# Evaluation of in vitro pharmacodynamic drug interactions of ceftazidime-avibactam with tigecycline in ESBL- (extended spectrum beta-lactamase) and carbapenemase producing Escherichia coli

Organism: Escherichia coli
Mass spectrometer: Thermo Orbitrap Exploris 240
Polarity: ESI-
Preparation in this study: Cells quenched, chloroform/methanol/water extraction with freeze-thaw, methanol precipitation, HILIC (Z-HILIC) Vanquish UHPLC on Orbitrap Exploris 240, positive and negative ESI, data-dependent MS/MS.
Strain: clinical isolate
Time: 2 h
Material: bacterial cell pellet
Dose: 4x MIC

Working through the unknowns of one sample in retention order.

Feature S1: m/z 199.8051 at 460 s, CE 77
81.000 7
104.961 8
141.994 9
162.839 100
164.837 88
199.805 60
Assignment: Reads as inorganic or metal-containing ion.

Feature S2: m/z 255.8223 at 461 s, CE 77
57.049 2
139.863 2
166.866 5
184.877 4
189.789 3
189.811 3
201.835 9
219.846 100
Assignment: Reads as inorganic or metal-containing ion.

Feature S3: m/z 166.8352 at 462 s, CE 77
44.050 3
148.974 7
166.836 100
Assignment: Reads as inorganic or metal-containing ion. This scan alone may not settle the call.

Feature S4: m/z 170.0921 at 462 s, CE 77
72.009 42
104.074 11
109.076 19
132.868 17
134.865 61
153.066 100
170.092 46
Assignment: Losses from the precursor: NH3 to 153.066.

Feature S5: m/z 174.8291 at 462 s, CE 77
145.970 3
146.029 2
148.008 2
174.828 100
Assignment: Reads as inorganic or metal-containing ion. This scan alone may not settle the call.

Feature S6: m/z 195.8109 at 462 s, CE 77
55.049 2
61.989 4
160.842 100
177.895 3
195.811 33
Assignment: Reads as inorganic or metal-containing ion.

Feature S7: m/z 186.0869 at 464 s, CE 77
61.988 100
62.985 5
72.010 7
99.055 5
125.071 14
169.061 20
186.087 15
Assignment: Unassigned. The spectrum may be mixed.

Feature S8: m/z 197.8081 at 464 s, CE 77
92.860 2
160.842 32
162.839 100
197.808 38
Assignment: Reads as inorganic or metal-containing ion. This scan alone may not settle the call.

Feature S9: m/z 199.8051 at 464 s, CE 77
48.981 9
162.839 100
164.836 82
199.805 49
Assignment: Reads as inorganic or metal-containing ion. This scan alone may not settle the call.

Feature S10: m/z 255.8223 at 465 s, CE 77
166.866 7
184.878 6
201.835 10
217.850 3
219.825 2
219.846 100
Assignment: Reads as inorganic or metal-containing ion.

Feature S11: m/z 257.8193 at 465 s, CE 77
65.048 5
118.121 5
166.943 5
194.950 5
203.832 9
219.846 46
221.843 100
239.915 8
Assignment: Reads as inorganic or metal-containing ion.

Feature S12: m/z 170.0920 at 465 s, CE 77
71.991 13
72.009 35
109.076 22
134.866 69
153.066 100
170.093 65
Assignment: Losses from the precursor: NH3 to 153.066.

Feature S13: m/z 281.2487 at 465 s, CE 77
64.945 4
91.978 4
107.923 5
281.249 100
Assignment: Ion formula C18H33O2-; adduct and structure open.

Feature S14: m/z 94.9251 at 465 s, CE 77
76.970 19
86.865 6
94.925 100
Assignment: Reads as inorganic or metal-containing ion. This scan alone may not settle the call.

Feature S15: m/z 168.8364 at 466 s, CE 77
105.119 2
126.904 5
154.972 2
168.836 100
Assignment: Reads as inorganic or metal-containing ion. This scan alone may not settle the call.

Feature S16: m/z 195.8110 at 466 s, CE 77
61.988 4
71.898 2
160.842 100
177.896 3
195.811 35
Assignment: Reads as inorganic or metal-containing ion.

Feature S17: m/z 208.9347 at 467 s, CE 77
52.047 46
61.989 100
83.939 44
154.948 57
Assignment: Ion formula probably C5H3Cl2N2OS-. This scan alone may not settle the call. Much of the strong signal is not assigned to this ion.

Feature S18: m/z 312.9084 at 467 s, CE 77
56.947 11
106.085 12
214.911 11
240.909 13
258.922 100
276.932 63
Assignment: Reads as silver adduct ion (AgC8H4N3O2S-).

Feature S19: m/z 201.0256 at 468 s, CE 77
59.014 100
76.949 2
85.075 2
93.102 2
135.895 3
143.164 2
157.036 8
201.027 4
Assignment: Ranked ion formulas (unconfirmed): C5H13O4S2- (49% of fragment height).

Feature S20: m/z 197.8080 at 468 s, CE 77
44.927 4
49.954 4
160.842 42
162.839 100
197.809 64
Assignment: Reads as inorganic or metal-containing ion.

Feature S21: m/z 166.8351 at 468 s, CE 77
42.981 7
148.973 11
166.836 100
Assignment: Reads as inorganic or metal-containing ion. This scan alone may not settle the call.

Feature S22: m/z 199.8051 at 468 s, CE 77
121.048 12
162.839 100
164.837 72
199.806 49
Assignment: Reads as inorganic or metal-containing ion. This scan alone may not settle the call.

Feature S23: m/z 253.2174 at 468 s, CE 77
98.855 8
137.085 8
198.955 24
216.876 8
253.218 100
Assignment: Ion formula C16H29O2-; adduct and structure open. The spectrum may be mixed.

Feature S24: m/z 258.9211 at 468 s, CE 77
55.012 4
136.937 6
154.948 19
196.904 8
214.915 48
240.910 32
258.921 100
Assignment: Reads as inorganic or metal-containing ion.

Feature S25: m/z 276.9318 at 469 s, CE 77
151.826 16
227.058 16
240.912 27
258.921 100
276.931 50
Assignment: Reads as inorganic or metal-containing ion.

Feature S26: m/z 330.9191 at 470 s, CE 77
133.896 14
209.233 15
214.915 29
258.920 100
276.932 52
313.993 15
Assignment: Reads as inorganic or metal-containing ion.

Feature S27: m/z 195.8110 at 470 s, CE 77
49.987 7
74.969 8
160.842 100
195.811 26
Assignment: Reads as inorganic or metal-containing ion. This scan alone may not settle the call.

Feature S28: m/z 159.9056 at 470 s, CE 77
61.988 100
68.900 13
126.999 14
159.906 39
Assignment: Reads as inorganic or metal-containing ion. This scan alone may not settle the call.

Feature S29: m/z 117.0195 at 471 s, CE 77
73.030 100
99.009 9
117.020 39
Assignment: [M-H]- of C4H6O4; a weak lead is Succinic acid, O=C(O)CCC(=O)O or something close to it.
Ranked candidates for C4H6O4 [M-H]-: Succinic acid, O=C(O)CCC(=O)O 47%; not listed 53%
Peaks: 117.020 = precursor; 99.009 = C4H3O3- loss of H2O; 73.030 = C3H5O2- loss of CO2

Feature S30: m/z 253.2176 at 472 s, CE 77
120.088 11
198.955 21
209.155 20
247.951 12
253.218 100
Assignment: Likely formula C16H30O2 ([M-H]-, ion C16H29O2-). The spectrum may be mixed.

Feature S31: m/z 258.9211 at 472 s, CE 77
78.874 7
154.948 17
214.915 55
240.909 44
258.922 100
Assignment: Reads as inorganic or metal-containing ion.

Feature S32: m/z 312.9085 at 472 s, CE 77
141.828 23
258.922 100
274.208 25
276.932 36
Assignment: Reads as inorganic or metal-containing ion.

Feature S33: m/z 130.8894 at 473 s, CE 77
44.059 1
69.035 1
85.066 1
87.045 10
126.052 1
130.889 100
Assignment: No confident match or formula.

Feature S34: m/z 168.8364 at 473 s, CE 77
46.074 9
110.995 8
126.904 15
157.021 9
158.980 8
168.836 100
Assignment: Reads as inorganic or metal-containing ion. This scan alone may not settle the call.
